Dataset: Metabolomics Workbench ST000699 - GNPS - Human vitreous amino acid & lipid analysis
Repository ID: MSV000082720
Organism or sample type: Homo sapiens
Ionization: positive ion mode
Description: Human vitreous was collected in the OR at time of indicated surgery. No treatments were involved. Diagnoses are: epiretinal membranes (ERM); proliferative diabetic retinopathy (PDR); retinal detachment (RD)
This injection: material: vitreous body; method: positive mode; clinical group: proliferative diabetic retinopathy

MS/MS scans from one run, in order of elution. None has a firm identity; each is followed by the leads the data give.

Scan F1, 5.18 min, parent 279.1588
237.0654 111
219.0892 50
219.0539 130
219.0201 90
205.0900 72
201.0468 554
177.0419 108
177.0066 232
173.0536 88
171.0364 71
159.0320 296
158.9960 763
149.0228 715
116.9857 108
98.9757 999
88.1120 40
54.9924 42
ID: Reads as calcium adduct ion (CaC10H27N2O4+).

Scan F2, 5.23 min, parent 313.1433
205.0844 167
149.0233 999 C8H5O3+
91.0550 469 C7H7+
ID: Likely Benzyl butyl phthalate, CCCCOC(=O)c1ccccc1C(=O)OCc1ccccc1 or a close isomer (C19H20O4, [M+H]+). Likely class: Benzene and substituted derivatives.
Possible structures for C19H20O4 [M+H]+ (probability): Benzyl butyl phthalate, CCCCOC(=O)c1ccccc1C(=O)OCc1ccccc1: 45% | none of these: 55%

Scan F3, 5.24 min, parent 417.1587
417.1573 999 C19H31O6P2+ (precursor)
398.9732 29
361.1029 90
356.9459 28
335.1779 126 C19H28O3P+
335.1186 9 C14H25O5P2+
305.0304 108
300.1657 25
279.1182 27
279.1078 8
271.2073 70
243.1749 8 C17H23O+
229.0015 96 C5H11O6P2+
223.0511 88
215.1427 101 C15H19O+
147.1173 59 C11H15+
147.0182 32
105.0258 10
57.0729 19
ID: [M+H]+ of C19H30O6P2; best candidate, uncertain: CC(C)(C)c1ccc(OP2OCC3(COP(O)OC3)CO2)c(C(C)(C)C)c1. This scan alone may not settle the call.
Possible structures for C19H30O6P2 [M+H]+ (probability): CC(C)(C)c1ccc(OP2OCC3(COP(O)OC3)CO2)c(C(C)(C)C)c1: 52% | none of these: 48%

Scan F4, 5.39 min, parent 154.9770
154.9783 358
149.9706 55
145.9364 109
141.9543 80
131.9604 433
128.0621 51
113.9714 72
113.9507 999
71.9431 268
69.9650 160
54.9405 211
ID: Reads as inorganic or metal-containing ion.

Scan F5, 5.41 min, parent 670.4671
670.4635 381 C40H64NO7+ (precursor)
653.4401 999 C40H61O7+
519.3669 49 C31H51O6+
119.0859 267 C9H11+
ID: Ion C40H64NO7+, likely [M+NH4]+ of C40H60O7; structure open.
Possible structures for C40H60O7 [M+NH4]+ (probability): CCCCCCCCCCCCCCCCCC(=O)OCC(O)C1OC(c2ccc(C)cc2)OC2COC(c3ccc(C)cc3)OC21: 30% | CCCCCCCCCCCCCCCCCC(=O)OCC(O)C1OC(c2ccc(C)c(C)c2)OC2COC(c3ccccc3)OC21 (in silico): 3% | CCCCCCCCCCCCCCCC(=O)OCC(O)C1OC(c2ccc(CC)cc2)OC2COC(c3ccc(CC)cc3)OC21 (in silico): 3% | none of these: 64%

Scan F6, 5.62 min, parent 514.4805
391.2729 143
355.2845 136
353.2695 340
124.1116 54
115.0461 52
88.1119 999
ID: Fragments with one fitting formula: 124.1116 C8H14N+, 88.1119 C5H14N+. No confident formula. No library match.

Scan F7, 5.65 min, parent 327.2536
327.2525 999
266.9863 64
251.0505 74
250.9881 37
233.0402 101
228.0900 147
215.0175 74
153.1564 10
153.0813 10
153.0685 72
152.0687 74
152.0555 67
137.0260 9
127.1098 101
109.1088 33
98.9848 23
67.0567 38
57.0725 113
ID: Tentative composition C19H35O4+. This scan alone may not settle the call.

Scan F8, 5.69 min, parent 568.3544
568.3502 87 C34H51NO4P+ (precursor)
551.3276 999 C34H48O4P+
495.2650 407 C30H40O4P+
439.2018 552 C26H32O4P+
383.1401 174 C22H24O4P+
327.0778 61 C18H16O4P+
ID: Ion C34H51NO4P+, likely [M+NH4]+ of C34H47O4P; structure open.
Possible structures for C34H47O4P [M+NH4]+ (probability): bis(2,4-ditert-butylphenyl) phenyl phosphate, CC(C)(C)c1ccc(OP(=O)(Oc2ccccc2)Oc2ccc(C(C)(C)C)cc2C(C)(C)C)c(C(C)(C)C)c1: 22% | CC(C)(C)c1ccc(OP(=O)(Oc2ccc(C(C)(C)C)cc2)Oc2ccc(C(C)(C)C)cc2C(C)(C)C)cc1 (in silico): 12% | none of these: 66%

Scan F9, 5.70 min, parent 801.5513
801.5485 558 C48H73N4O6+ (precursor)
784.5231 416 C48H70N3O6+
728.4604 111 C44H62N3O6+
220.1444 77 C12H18N3O+
219.1741 999 C15H23O+
203.1427 71 C14H19O+
ID: [M+NH4]+ of C48H69N3O6; best candidate, uncertain: Irganox 3114, CC(C)(C)c1cc(Cn2c(=O)n(Cc3cc(C(C)(C)C)c(O)c(C(C)(C)C)c3)c(=O)n(Cc3cc(C(C)(C)C)c(O)c(C(C)(C)C)c3)c2=O)cc(C(C)(C)C)c1O. Likely class: Benzene and substituted derivatives.
Possible structures for C48H69N3O6 [M+NH4]+ (probability): Irganox 3114, CC(C)(C)c1cc(Cn2c(=O)n(Cc3cc(C(C)(C)C)c(O)c(C(C)(C)C)c3)c(=O)n(Cc3cc(C(C)(C)C)c(O)c(C(C)(C)C)c3)c2=O)cc(C(C)(C)C)c1O: 66% | none of these: 34%

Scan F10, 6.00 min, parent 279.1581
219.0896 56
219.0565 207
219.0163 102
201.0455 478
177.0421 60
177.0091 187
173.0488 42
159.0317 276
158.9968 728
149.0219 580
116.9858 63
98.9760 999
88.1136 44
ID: Reads as calcium adduct ion (CaC10H27N2O4+).

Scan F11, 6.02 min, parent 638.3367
638.3334 175 C33H54NO7P2+ (precursor)
621.3095 999 C33H51O7P2+
565.2466 160 C29H43O7P2+
509.1846 200 C25H35O7P2+
453.1205 59 C21H27O7P2+
279.1173 47 C22H15+
ID: Tentative composition C33H54NO7P2+.
Possible structures for C33H50O7P2 [M+NH4]+ (probability): CC(C)(C)c1ccc(OP2OCC3(CO2)COP(=O)(Oc2ccc(C(C)(C)C)cc2C(C)(C)C)OC3)c(C(C)(C)C)c1: 22% | none of these: 78%

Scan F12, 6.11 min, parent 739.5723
739.5670 999 C40H81N2NaO6P+ (precursor)
680.4965 375 C37H72NNaO6P+
556.5050 219
ID: Ion C40H81N2NaO6P+, likely [M+Na]+ of C40H81N2O6P; structure open. Likely class: Sphingolipids.

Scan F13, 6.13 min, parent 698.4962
698.4993 430 C42H68NO7+ (precursor)
681.4715 999 C42H65O7+
119.0857 207 C9H11+
ID: Tentative composition C42H68NO7+.
Possible structures for C42H64O7 [M+NH4]+ (probability): CCCCCCCCCCCCCCCCCC(=O)OCC(O)C1OC(c2ccc(C)c(C)c2)OC2COC(c3ccc(C)c(C)c3)OC21: 14% | none of these: 86%

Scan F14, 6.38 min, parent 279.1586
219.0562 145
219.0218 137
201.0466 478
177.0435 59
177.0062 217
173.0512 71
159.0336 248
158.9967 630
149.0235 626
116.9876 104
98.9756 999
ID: Reads as calcium adduct ion (CaC10H27N2O4+).

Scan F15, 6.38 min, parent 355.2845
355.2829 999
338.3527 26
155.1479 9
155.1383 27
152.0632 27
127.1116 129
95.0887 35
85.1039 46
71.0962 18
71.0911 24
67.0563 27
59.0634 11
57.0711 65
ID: Tentative composition C21H39O4+.

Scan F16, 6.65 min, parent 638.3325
638.3383 149 C33H54NO7P2+ (precursor)
621.3112 999 C33H51O7P2+
565.2504 191 C29H43O7P2+
509.1816 235
453.1235 72 C21H27O7P2+
335.1747 41 C12H33O6P2+
ID: Tentative composition C33H54NO7P2+.
Possible structures for C33H50O7P2 [M+NH4]+ (probability): CC(C)(C)c1ccc(OP2OCC3(CO2)COP(=O)(Oc2ccc(C(C)(C)C)cc2C(C)(C)C)OC3)c(C(C)(C)C)c1: 22% | none of these: 78%

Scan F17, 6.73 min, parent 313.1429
313.1465 499 C19H21O4+ (precursor)
271.9375 87
269.0314 65
205.0860 287 C12H13O3+
201.0168 56
149.0230 999 C8H5O3+
98.9772 49
91.0550 746 C7H7+
ID: Likely Benzyl butyl phthalate, CCCCOC(=O)c1ccccc1C(=O)OCc1ccccc1 or a close isomer (C19H20O4, [M+H]+). Likely class: Benzene and substituted derivatives.
Possible structures for C19H20O4 [M+H]+ (probability): Benzyl butyl phthalate, CCCCOC(=O)c1ccccc1C(=O)OCc1ccccc1: 45% | none of these: 55%

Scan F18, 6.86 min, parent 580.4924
580.4924 699 C35H66NO5+ (precursor)
563.4643 999 C35H63O5+
545.4633 51
517.4576 821
391.2869 43
293.1744 329 C17H25O4+
275.1626 343 C17H23O3+
229.1640 191
209.1035 84
191.1088 50
ID: Ion C35H66NO5+, likely [M+NH4]+ of C35H62O5; structure open.

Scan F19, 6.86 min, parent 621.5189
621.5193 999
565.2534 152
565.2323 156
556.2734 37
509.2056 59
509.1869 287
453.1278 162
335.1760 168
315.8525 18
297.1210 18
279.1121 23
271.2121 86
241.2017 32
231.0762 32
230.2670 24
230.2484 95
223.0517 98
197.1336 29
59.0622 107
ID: The ion is C37H69N2O5+. This ion alone may not settle the call.

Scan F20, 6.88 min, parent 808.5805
808.5799 999 C44H84NNaO8P+ (precursor)
805.9645 7
805.9004 16
749.5095 134 C41H75NaO8P+
721.4713 139
625.5118 92
603.5320 24
451.2154 7
184.0786 12
146.9831 8
ID: Tentative composition C44H84NNaO8P+. Likely class: Glycerophospholipids.

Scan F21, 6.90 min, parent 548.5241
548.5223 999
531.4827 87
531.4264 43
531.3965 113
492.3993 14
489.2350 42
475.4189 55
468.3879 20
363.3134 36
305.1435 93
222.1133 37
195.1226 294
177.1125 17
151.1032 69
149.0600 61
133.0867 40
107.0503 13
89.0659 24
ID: Tentative composition C32H70NO5+. This scan alone may not settle the call.

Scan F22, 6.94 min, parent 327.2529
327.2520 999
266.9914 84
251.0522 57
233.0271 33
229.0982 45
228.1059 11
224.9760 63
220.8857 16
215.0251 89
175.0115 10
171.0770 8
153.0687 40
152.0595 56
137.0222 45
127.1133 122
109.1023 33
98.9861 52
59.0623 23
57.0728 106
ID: Tentative composition C19H35O4+. Possibly formed in the source.
